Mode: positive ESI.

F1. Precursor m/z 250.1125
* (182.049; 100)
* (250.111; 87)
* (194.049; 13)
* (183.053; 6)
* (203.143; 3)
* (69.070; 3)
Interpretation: [M+H]+ of C11H15N5S; best candidate, uncertain: N-(3-methylbut-2-enyl)-2-methylsulfanyl-7H-purin-6-amine, CSc1nc(NCC=C(C)C)c2[nH]cnc2n1. (p = 0.62). RT = 6.8 min.
Peak formulas, by exact mass: 250.111 = precursor | 194.049 = C7H8N5S+ (C4H8 lost) | 182.049 = C6H8N5S+ (C5H8 lost)
Possible structures for C11H15N5S [M+H]+ (probability): N-(3-methylbut-2-enyl)-2-methylsulfanyl-7H-purin-6-amine, CSc1nc(NCC=C(C)C)c2[nH]cnc2n1: 0.62 | not listed: 0.38

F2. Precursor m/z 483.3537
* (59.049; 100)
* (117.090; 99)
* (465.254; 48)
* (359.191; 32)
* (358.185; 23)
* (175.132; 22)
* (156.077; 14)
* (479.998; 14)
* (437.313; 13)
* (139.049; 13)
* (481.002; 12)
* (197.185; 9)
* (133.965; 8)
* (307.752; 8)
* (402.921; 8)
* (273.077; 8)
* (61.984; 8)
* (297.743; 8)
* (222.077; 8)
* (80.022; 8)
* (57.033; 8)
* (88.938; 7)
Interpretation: Likely PPG (8), CC(O)COC(C)COC(C)COC(C)COC(C)COC(C)COC(C)COC(C)CO (C24H50O9, [M+H]+). Class: Organooxygen compounds. (p = 0.80). RT = 7.1 min.
Peak formulas, by exact mass: 175.132 = C9H19O3+ | 117.090 = C6H13O2+ | 59.049 = C3H7O+ | 57.033 = C3H5O+
Possible structures for C24H50O9 [M+H]+ (probability): PPG (8), CC(O)COC(C)COC(C)COC(C)COC(C)COC(C)COC(C)COC(C)CO: 0.80 | CC(O)COC(C)COC(C)COC(C)COCC(C)OCC(C)OCC(C)OCC(C)O: 0.13 | not listed: 0.07

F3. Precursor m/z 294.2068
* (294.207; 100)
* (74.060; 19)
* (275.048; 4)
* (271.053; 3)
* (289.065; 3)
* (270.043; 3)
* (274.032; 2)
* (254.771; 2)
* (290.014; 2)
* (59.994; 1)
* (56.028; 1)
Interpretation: Tentative composition C17H28NO3+. (p = 0.88). RT = 6.8 min.
Peak formulas, by exact mass: 294.207 = precursor | 74.060 = C3H8NO+
Possible structures for C17H27NO3 [M+H]+ (probability): Dihydrobunolol, CC(C)(C)NCC(O)COc1cccc2c1CCCC2O: 0.20 | not listed: 0.80

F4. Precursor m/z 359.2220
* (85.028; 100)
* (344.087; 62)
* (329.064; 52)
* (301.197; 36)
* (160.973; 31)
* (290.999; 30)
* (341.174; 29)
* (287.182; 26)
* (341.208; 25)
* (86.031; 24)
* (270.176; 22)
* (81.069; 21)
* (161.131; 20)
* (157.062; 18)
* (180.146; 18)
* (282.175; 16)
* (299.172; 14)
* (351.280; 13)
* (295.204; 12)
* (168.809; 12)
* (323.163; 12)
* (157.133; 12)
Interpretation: Likely formula C22H30O4 ([M+H]+, ion C22H31O4+). RT = 6.8 min

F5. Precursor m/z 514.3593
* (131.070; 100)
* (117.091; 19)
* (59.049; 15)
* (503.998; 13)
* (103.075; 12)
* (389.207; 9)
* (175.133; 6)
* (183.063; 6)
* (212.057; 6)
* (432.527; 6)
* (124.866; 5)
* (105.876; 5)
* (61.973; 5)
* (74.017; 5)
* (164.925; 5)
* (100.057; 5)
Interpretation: [M+NH4]+ of C24H48O10; best candidate, uncertain: CCCCCCCOCCOCCOCCOCCOCCOCCOCCOCCC(=O)O. This ion alone may not settle the call. (p = 0.57). RT = 7.1 min.
Peak formulas, by exact mass: 175.133 = C9H19O3+ | 131.070 = C6H11O3+ | 117.091 = C6H13O2+ | 103.075 = C5H11O2+ | 59.049 = C3H7O+

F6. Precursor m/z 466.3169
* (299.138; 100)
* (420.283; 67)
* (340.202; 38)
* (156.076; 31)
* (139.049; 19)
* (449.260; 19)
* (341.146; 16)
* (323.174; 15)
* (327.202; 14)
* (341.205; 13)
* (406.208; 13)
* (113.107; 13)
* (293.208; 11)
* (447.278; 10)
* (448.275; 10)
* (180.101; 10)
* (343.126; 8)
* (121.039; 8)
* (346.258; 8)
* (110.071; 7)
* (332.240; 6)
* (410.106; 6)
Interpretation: Tentative composition C26H44NO6+. A better scan would help confirm this. RT = 6.8 min

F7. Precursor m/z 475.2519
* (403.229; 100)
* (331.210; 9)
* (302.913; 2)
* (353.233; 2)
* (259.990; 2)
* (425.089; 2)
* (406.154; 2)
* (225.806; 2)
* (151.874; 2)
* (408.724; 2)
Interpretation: Likely formula C21H40O10 ([M+Na]+, ion C21H40NaO10+). A better scan would help confirm this. (p = 0.77). RT = 6.9 min.
Peak formulas, by exact mass: 403.229 = C18H36NaO8+ (C3H4O2 lost) | 331.210 = C17H31O6+

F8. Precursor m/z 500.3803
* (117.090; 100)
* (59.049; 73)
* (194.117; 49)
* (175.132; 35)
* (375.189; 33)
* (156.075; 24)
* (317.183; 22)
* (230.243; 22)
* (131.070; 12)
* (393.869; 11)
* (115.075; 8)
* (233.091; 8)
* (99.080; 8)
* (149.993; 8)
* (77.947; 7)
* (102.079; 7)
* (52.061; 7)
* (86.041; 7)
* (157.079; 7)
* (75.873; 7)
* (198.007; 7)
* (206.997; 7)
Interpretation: Tentative composition C24H54NO9+. (p = 0.51). RT = 7.1 min.
Peak formulas, by exact mass: 194.117 = C11H16NO2+ | 175.132 = C9H19O3+ | 131.070 = C6H11O3+ | 117.090 = C6H13O2+ | 115.075 = C6H11O2+ | 99.080 = C6H11O+ | 59.049 = C3H7O+

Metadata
Source given for the study: environmental samples
MS platform: LTQ Orbitrap Elite
Material: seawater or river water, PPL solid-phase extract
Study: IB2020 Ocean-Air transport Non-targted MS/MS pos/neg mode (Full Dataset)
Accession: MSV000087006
